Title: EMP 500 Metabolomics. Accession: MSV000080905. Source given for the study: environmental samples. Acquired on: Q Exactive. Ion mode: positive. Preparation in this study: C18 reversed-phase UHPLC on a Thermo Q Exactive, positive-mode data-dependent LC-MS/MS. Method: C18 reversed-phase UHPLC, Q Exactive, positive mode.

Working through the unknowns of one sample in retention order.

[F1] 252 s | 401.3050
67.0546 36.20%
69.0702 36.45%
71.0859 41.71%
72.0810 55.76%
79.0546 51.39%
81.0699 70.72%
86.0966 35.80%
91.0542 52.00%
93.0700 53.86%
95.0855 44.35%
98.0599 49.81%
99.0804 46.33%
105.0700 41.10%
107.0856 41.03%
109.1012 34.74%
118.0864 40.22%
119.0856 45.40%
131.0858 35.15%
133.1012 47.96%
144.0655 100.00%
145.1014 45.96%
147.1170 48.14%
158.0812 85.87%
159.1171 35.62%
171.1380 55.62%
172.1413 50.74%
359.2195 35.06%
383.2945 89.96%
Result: Precursor loses H2O to 383.2945. Low-mass fragments fit 171.1380 C10H19O2+, 158.0812 C7H12NO3+, 144.0655 C6H10NO3+, 93.0700 C7H9+, 91.0542 C7H7+, 81.0699 C6H9+, 79.0546 C6H7+, 72.0810 C4H10N+. Possible markers: 91.0542 (benzyl or tropylium). No formula scored well. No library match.

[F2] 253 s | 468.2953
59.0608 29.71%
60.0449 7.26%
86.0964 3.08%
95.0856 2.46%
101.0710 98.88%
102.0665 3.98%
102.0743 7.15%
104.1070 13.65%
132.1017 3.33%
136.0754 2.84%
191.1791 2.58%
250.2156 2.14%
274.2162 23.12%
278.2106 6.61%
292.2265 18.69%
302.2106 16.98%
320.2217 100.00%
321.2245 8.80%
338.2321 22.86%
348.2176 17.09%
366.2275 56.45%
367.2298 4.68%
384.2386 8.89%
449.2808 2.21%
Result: Low-mass fragments fit 104.1070 C5H14NO+, 101.0710 C4H9N2O+, 60.0449 C2H6NO+, 59.0608 C2H7N2+. Ranked ion formulas (unconfirmed): C26H38N5O3+ 0.24. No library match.

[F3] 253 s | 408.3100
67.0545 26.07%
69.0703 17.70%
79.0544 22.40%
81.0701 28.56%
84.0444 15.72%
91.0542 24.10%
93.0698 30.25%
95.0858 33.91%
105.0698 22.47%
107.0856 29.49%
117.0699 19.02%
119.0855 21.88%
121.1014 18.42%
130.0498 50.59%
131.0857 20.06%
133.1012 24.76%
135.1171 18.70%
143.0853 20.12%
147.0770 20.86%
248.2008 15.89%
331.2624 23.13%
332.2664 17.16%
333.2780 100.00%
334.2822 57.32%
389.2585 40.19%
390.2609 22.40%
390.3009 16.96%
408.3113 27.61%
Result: Precursor loses H2O to 390.3009, C2H5NO2 to 333.2780. Fragment formulas: 333.2780 C22H37O2+, 130.0498 C5H8NO3+, 107.0856 C8H11+, 95.0858 C7H11+, 93.0698 C7H9+, 81.0701 C6H9+. C24H42NO4+; most likely C24H41NO4 as [M+H]+. No structure assigned.

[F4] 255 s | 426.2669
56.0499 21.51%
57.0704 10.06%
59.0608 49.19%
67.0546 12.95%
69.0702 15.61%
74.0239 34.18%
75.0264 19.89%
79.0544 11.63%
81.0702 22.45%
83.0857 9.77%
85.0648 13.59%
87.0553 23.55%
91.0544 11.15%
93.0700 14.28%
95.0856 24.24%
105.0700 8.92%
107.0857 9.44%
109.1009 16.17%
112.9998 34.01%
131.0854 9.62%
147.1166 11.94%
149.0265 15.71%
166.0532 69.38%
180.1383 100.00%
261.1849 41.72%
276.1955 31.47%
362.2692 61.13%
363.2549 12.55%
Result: Main product ions: 362.2692 C22H36NO3+, 276.1955 C17H26NO2+, 261.1849 C17H25O2+, 180.1383 C11H18NO+, 166.0532 C5H12NO3S+, 74.0239 C2H4NO2+. Ion formula probably C23H40NO4S+.

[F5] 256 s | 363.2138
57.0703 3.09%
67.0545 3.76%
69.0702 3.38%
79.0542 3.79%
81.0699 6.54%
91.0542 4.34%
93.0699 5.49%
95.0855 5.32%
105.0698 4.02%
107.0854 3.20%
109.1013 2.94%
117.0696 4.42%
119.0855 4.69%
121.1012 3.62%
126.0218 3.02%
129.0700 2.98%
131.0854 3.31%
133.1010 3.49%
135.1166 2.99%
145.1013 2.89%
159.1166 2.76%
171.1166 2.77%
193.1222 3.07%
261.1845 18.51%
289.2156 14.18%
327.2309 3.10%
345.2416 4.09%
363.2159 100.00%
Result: C19H32NaO5+; most likely C19H32O5 as [M+Na]+. No structure assigned. This scan alone may not settle the call.

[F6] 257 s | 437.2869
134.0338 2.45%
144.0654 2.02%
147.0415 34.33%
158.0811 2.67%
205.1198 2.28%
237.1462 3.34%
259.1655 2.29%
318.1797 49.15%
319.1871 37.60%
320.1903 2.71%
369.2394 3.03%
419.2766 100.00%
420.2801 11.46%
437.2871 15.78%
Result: Precursor loses H2O to 419.2766. Peaks explained: 419.2766 C23H40NaO5+, 319.1871 C17H28NaO4+, 147.0415 C7H8NaO2+. Ion formula probably C23H42NaO6+.

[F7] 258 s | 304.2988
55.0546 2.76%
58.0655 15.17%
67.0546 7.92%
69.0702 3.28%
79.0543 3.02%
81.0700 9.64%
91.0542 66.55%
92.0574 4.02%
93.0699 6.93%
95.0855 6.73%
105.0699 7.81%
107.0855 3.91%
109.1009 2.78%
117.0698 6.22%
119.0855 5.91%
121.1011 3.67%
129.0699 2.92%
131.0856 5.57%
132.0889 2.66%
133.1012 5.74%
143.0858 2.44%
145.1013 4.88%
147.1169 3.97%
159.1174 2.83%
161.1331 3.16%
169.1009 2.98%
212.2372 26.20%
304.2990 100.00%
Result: [M]+ of C21H38N; probably Benzododecinium, CCCCCCCCCCCC[N+](C)(C)Cc1ccccc1 or a near isomer. This scan alone may not settle the call.
Possible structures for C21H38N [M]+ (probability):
- Benzododecinium, CCCCCCCCCCCC[N+](C)(C)Cc1ccccc1 76%
- other 24%

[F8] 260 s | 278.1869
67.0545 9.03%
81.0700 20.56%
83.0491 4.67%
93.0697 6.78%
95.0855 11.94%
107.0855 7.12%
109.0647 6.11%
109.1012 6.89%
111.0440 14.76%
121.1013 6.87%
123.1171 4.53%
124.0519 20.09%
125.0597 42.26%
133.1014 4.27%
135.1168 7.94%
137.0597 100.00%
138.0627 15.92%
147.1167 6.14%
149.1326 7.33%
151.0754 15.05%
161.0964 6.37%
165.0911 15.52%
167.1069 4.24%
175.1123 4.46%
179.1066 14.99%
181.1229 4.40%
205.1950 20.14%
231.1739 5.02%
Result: Low-mass fragments fit 149.1326 C11H17+, 135.1168 C10H15+, 125.0597 C7H9O2+, 111.0440 C6H7O2+, 107.0855 C8H11+, 95.0855 C7H11+, 81.0700 C6H9+, 67.0545 C5H7+. No formula scored well. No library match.

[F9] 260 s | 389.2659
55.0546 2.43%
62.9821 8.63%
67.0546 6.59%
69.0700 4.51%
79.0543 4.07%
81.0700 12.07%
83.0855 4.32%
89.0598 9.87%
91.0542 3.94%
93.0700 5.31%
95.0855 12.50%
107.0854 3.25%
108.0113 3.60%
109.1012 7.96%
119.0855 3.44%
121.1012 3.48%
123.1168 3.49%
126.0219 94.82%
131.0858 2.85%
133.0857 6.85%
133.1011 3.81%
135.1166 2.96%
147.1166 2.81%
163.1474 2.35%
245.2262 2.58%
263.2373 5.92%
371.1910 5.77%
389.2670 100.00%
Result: The ion is C22H38NaO4+. This ion alone may not settle the call.

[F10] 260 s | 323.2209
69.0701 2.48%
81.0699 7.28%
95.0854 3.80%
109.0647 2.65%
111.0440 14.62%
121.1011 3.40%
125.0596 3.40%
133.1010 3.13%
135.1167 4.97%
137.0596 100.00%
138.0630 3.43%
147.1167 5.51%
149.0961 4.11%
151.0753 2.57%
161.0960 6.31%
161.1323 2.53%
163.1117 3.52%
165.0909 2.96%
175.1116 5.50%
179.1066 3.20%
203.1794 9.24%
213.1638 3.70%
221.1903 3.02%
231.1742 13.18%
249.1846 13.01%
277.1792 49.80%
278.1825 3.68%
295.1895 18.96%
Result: Precursor loses C2H4 to 295.1895, C2H6O to 277.1792. Assigned ions: 295.1895 C17H27O4+, 277.1792 C17H25O3+, 137.0596 C8H9O2+. C19H31O4+; most likely C19H30O4 as [M+H]+. No structure assigned.

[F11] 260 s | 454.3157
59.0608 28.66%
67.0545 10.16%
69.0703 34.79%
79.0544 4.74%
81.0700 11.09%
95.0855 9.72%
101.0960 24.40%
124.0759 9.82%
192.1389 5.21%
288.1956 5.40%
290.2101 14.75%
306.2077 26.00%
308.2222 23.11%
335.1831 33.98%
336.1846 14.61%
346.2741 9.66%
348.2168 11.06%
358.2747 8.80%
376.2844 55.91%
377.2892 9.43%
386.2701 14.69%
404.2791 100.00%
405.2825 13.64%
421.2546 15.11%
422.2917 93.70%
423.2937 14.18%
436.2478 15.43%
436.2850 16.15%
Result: Precursor loses CH4O to 422.2917. Peaks explained: 422.2917 C24H40NO5+, 404.2791 C24H38NO4+, 376.2844 C23H38NO3+, 306.2077 C18H28NO3+, 101.0960 C6H13O+, 69.0703 C5H9+. Ion formula probably C25H44NO6+.

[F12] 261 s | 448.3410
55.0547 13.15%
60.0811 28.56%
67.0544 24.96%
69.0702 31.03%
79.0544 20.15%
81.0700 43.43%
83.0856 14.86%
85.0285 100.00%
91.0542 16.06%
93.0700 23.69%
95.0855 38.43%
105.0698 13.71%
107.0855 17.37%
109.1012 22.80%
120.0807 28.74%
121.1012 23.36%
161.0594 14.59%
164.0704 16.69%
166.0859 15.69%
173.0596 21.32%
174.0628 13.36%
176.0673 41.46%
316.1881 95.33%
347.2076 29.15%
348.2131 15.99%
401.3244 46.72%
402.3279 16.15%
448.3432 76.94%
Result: Fragment formulas: 95.0855 C7H11+, 85.0285 C4H5O2+, 81.0700 C6H9+. Ion formula probably C27H46NO4+.

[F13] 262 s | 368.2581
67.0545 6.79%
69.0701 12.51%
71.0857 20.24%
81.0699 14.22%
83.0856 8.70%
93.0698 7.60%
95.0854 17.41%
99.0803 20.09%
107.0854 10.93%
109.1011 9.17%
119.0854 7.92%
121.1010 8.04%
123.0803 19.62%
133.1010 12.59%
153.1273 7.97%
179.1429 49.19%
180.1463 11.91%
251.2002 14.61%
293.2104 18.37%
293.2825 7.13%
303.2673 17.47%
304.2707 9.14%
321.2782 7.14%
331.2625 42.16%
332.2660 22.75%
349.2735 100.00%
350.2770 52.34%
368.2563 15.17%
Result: Ion formula probably C24H34NO2+. This scan alone may not settle the call. Much of the strong signal is not assigned to this ion.

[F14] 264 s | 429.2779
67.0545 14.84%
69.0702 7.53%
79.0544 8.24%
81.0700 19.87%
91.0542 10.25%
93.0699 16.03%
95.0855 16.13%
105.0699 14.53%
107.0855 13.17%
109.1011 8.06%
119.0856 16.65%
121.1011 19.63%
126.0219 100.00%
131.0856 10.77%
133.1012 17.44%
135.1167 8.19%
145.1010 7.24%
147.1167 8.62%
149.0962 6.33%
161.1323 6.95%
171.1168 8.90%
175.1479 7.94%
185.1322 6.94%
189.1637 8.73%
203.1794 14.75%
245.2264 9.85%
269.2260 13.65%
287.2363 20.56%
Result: Assigned ions: 287.2363 C20H31O+, 126.0219 C2H8NO3S+, 81.0700 C6H9+. Tentatively the lipid FA 20:4 amide of taurine (C22H37NO4S, [M+NH4]+).

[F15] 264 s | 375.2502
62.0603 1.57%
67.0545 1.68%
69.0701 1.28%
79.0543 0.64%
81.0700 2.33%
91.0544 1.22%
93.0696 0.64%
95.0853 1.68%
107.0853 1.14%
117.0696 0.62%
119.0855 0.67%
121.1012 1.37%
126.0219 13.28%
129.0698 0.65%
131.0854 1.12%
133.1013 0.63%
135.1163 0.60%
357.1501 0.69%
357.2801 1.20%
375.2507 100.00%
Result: The ion is C21H36NaO4+. This scan alone may not settle the call.
